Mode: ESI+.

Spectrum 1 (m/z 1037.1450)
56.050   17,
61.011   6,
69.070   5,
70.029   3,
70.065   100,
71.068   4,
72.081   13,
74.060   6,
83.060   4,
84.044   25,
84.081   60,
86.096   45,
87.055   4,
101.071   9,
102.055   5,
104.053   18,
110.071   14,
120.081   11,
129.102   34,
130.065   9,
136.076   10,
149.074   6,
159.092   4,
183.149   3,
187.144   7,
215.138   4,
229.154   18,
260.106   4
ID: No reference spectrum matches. Formula: undetermined. By mass alone: 136.076 C8H10NO+, 130.065 C9H8N+, 129.102 C6H13N2O+, 120.081 C8H10N+, 110.071 C5H8N3+, 102.055 C4H8NO2+, 101.071 C4H9N2O+, 86.096 C5H12N+, 84.081 C5H10N+, 84.044 C4H6NO+, 74.060 C3H8NO+, 72.081 C4H10N+, 70.065 C4H8N+, 56.050 C3H6N+. Commonly read as 86.096 (leucine or isoleucine immonium), 84.081 (lysine or pipecolate immonium), 84.044 (glutamate or glutamine fragment), though other structures fit. tR 274 s.

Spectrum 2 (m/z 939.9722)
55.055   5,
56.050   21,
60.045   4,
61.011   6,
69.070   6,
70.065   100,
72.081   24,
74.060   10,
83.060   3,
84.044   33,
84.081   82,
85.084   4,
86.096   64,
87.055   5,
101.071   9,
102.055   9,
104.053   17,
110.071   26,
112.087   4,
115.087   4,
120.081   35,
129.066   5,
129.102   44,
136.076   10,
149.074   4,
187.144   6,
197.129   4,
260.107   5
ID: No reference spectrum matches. Formula: undetermined. By mass alone: 136.076 C8H10NO+, 129.102 C6H13N2O+, 120.081 C8H10N+, 110.071 C5H8N3+, 102.055 C4H8NO2+, 101.071 C4H9N2O+, 87.055 C3H7N2O+, 86.096 C5H12N+, 84.081 C5H10N+, 84.044 C4H6NO+, 74.060 C3H8NO+, 72.081 C4H10N+, 70.065 C4H8N+, 69.070 C5H9+, 56.050 C3H6N+. Commonly read as 120.081 (phenylalanine immonium), 110.071 (histidine immonium), 86.096 (leucine or isoleucine immonium), though other structures fit. tR 278 s.

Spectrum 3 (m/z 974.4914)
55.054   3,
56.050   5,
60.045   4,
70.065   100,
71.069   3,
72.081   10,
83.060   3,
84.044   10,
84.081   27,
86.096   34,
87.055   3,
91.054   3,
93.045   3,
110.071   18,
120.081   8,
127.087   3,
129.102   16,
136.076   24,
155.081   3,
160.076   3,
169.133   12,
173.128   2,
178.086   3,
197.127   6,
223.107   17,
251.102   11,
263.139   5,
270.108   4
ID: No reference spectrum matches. Formula: undetermined. By mass alone: 169.133 C9H17N2O+, 136.076 C8H10NO+, 129.102 C6H13N2O+, 120.081 C8H10N+, 110.071 C5H8N3+, 86.096 C5H12N+, 84.081 C5H10N+, 84.044 C4H6NO+, 72.081 C4H10N+, 70.065 C4H8N+. Commonly read as 136.076 (tyrosine immonium), 110.071 (histidine immonium), 86.096 (leucine or isoleucine immonium), though other structures fit. tR 289 s.

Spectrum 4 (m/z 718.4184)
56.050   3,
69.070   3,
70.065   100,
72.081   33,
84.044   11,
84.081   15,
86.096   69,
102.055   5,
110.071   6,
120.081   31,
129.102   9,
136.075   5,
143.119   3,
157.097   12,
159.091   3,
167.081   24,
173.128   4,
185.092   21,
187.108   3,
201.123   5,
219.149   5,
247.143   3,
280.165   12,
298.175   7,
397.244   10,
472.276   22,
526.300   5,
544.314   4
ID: Tentative composition C30H65NNaO16+. Another ion of the same compound would help confirm this. (p = 0.84). tR 273 s.
Fragment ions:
- 472.276: C20H42NO11+
- 397.244: C18H37O9+
- 136.075: C8H10NO+
- 120.081: C8H10N+
- 102.055: C4H8NO2+
- 86.096: C5H12N+
- 84.081: C5H10N+
- 84.044: C4H6NO+
- 72.081: C4H10N+
- 70.065: C4H8N+

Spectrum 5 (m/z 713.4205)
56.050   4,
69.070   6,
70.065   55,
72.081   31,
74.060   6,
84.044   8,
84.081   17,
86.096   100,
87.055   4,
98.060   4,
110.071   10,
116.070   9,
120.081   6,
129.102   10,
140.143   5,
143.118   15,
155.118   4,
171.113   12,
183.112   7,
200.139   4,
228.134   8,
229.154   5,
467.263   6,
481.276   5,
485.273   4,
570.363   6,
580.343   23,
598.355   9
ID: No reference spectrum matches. Formula: undetermined. By mass alone: 171.113 C8H15N2O2+, 143.118 C7H15N2O+, 129.102 C6H13N2O+, 120.081 C8H10N+, 116.070 C5H10NO2+, 110.071 C5H8N3+, 86.096 C5H12N+, 84.081 C5H10N+, 84.044 C4H6NO+, 74.060 C3H8NO+, 72.081 C4H10N+, 70.065 C4H8N+, 69.070 C5H9+. Commonly read as 86.096 (leucine or isoleucine immonium), 84.081 (lysine or pipecolate immonium), 70.065 (proline immonium), though other structures fit. tR 251 s.

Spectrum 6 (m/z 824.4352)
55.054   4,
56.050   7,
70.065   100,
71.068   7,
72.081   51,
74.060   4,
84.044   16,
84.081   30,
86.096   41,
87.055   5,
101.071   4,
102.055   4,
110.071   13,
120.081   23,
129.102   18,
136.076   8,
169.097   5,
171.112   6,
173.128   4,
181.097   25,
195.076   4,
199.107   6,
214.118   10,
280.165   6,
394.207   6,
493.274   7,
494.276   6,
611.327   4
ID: Tentative composition C41H59N8O10+. The selected precursor is its M+1 isotope peak. (p = 0.66). tR 289 s.

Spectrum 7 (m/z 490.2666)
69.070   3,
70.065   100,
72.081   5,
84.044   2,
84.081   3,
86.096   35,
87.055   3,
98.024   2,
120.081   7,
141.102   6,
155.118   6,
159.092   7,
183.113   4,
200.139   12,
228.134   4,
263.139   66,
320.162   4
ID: C24H36N5O6+; most likely C24H35N5O6 as [M+H]+. No structure assigned. A better scan would help confirm this. (p = 0.88). tR 262 s.
Possible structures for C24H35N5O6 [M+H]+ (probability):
- CCC(C)C(NC(=O)C(N)CC(N)=O)C(=O)N1CCCC1C(=O)NC(Cc1ccccc1)C(=O)O (in silico) (0.14)
- not listed (0.86)
Fragment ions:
- 263.139: C14H19N2O3+
- 200.139: C9H18N3O2+
- 159.092: C10H11N2+
- 155.118: C8H15N2O+
- 141.102: C7H13N2O+
- 120.081: C8H10N+
- 86.096: C5H12N+
- 72.081: C4H10N+
- 70.065: C4H8N+

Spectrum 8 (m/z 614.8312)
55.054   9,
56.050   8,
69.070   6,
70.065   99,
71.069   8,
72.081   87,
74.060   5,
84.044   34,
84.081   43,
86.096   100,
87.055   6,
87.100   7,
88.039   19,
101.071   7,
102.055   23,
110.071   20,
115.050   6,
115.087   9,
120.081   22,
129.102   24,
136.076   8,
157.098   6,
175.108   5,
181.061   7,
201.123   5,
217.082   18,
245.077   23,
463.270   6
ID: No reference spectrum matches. Formula: undetermined. By mass alone: 136.076 C8H10NO+, 129.102 C6H13N2O+, 120.081 C8H10N+, 115.087 C5H11N2O+, 115.050 C4H7N2O2+, 110.071 C5H8N3+, 102.055 C4H8NO2+, 101.071 C4H9N2O+, 88.039 C3H6NO2+, 87.055 C3H7N2O+, 86.096 C5H12N+, 84.081 C5H10N+, 84.044 C4H6NO+, 74.060 C3H8NO+, 72.081 C4H10N+, 70.065 C4H8N+, 69.070 C5H9+, 56.050 C3H6N+, 55.054 C4H7+. Commonly read as 120.081 (phenylalanine immonium), 110.071 (histidine immonium), 86.096 (leucine or isoleucine immonium), though other structures fit. tR 270 s.

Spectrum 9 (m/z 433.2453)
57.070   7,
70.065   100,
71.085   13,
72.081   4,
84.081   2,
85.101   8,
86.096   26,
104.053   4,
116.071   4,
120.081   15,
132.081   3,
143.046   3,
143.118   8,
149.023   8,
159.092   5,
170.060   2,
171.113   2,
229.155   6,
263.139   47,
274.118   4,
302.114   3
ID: Tentatively CC(N)C(=O)NC(C(=O)N1CCCC1C(=O)NC(Cc1ccccc1)C(=O)O)C(C)C or a related isomer (C22H32N4O5, [M+H]+). (p = 0.52). tR 271 s.
Possible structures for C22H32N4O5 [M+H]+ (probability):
- CC(N)C(=O)NC(C(=O)N1CCCC1C(=O)NC(Cc1ccccc1)C(=O)O)C(C)C (0.25)
- CCC(C)C(NC(=O)CN)C(=O)N1CCCC1C(=O)NC(Cc1ccccc1)C(=O)O (in silico) (0.04)
- not listed (0.71)
Fragment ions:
- 263.139: C14H19N2O3+
- 229.155: C11H21N2O3+
- 159.092: C10H11N2+
- 149.023: C8H5O3+
- 143.118: C7H15N2O+
- 120.081: C8H10N+
- 86.096: C5H12N+
- 85.101: C6H13+
- 71.085: C5H11+
- 70.065: C4H8N+
- 57.070: C4H9+

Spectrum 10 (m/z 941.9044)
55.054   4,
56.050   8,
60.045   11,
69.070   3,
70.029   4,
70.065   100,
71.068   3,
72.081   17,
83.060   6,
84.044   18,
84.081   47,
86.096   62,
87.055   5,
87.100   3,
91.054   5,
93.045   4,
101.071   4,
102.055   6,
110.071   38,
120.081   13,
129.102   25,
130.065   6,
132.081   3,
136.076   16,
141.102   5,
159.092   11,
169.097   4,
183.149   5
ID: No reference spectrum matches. Formula: undetermined. By mass alone: 159.092 C10H11N2+, 136.076 C8H10NO+, 130.065 C9H8N+, 129.102 C6H13N2O+, 120.081 C8H10N+, 110.071 C5H8N3+, 102.055 C4H8NO2+, 91.054 C7H7+, 86.096 C5H12N+, 84.081 C5H10N+, 84.044 C4H6NO+, 83.060 C4H7N2+, 72.081 C4H10N+, 70.065 C4H8N+, 60.045 C2H6NO+, 56.050 C3H6N+. Commonly read as 136.076 (tyrosine immonium), 110.071 (histidine immonium), 86.096 (leucine or isoleucine immonium), though other structures fit. tR 294 s.

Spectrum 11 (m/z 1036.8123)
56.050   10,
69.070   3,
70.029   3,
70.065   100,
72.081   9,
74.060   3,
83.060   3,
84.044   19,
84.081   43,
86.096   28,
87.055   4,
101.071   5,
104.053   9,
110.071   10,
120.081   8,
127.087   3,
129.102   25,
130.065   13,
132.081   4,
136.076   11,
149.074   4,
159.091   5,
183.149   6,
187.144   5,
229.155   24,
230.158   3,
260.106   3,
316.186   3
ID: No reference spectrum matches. Formula: undetermined. By mass alone: 159.091 C10H11N2+, 136.076 C8H10NO+, 130.065 C9H8N+, 129.102 C6H13N2O+, 120.081 C8H10N+, 110.071 C5H8N3+, 101.071 C4H9N2O+, 86.096 C5H12N+, 84.081 C5H10N+, 84.044 C4H6NO+, 72.081 C4H10N+, 70.065 C4H8N+, 56.050 C3H6N+. Commonly read as 86.096 (leucine or isoleucine immonium), 84.081 (lysine or pipecolate immonium), 84.044 (glutamate or glutamine fragment), though other structures fit. tR 275 s.

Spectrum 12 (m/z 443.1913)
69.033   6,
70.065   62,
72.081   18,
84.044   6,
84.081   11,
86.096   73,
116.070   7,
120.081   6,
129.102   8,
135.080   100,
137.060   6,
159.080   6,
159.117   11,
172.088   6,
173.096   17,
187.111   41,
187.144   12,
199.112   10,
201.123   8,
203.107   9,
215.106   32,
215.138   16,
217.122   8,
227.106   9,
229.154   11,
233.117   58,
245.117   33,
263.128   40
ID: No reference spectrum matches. Formula: undetermined. Mass differences fit C6H12O6 to 263.128. By mass alone: 159.117 C12H15+, 137.060 C8H9O2+, 135.080 C9H11O+, 129.102 C6H13N2O+, 120.081 C8H10N+, 116.070 C5H10NO2+, 86.096 C5H12N+, 84.081 C5H10N+, 84.044 C4H6NO+, 72.081 C4H10N+, 70.065 C4H8N+, 69.033 C4H5O+. Commonly read as 86.096 (leucine or isoleucine immonium), 70.065 (proline immonium), though other structures fit. tR 251 s.

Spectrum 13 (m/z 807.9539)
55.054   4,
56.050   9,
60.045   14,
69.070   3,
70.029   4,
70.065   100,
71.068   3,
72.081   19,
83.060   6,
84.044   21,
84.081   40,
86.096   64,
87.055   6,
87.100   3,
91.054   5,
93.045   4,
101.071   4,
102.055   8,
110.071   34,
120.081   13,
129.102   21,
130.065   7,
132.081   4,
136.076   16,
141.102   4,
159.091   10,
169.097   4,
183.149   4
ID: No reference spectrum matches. Formula: undetermined. By mass alone: 159.091 C10H11N2+, 136.076 C8H10NO+, 130.065 C9H8N+, 129.102 C6H13N2O+, 120.081 C8H10N+, 110.071 C5H8N3+, 102.055 C4H8NO2+, 91.054 C7H7+, 87.055 C3H7N2O+, 86.096 C5H12N+, 84.081 C5H10N+, 84.044 C4H6NO+, 83.060 C4H7N2+, 72.081 C4H10N+, 70.065 C4H8N+, 60.045 C2H6NO+, 56.050 C3H6N+. Commonly read as 136.076 (tyrosine immonium), 110.071 (histidine immonium), 86.096 (leucine or isoleucine immonium), though other structures fit. tR 291 s.

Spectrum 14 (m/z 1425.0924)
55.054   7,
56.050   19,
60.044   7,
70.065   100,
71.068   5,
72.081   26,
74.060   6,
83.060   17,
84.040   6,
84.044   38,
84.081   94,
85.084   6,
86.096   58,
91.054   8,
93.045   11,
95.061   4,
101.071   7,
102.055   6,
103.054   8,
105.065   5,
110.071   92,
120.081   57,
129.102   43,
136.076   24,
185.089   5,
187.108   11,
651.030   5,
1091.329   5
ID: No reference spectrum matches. Formula: undetermined. By mass alone: 136.076 C8H10NO+, 129.102 C6H13N2O+, 120.081 C8H10N+, 110.071 C5H8N3+, 103.054 C8H7+, 102.055 C4H8NO2+, 101.071 C4H9N2O+, 93.045 C5H5N2+, 91.054 C7H7+, 86.096 C5H12N+, 84.081 C5H10N+, 84.044 C4H6NO+, 83.060 C4H7N2+, 74.060 C3H8NO+, 72.081 C4H10N+, 70.065 C4H8N+, 60.044 C2H6NO+, 56.050 C3H6N+, 55.054 C4H7+. Commonly read as 136.076 (tyrosine immonium), 120.081 (phenylalanine immonium), 110.071 (histidine immonium), though other structures fit. tR 294 s.

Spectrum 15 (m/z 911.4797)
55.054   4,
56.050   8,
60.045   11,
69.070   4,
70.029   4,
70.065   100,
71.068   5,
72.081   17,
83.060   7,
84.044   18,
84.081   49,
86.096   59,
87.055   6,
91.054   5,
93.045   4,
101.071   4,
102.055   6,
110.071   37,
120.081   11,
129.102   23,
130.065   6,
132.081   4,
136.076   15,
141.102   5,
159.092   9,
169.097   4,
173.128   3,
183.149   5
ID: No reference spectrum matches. Formula: undetermined. By mass alone: 159.092 C10H11N2+, 141.102 C7H13N2O+, 136.076 C8H10NO+, 130.065 C9H8N+, 129.102 C6H13N2O+, 120.081 C8H10N+, 110.071 C5H8N3+, 102.055 C4H8NO2+, 87.055 C3H7N2O+, 86.096 C5H12N+, 84.081 C5H10N+, 84.044 C4H6NO+, 83.060 C4H7N2+, 72.081 C4H10N+, 70.065 C4H8N+, 60.045 C2H6NO+, 56.050 C3H6N+. Commonly read as 110.071 (histidine immonium), 86.096 (leucine or isoleucine immonium), 84.081 (lysine or pipecolate immonium), though other structures fit. tR 294 s.

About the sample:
Source: Mus musculus
Mass spectrometer: Q Exactive
Title: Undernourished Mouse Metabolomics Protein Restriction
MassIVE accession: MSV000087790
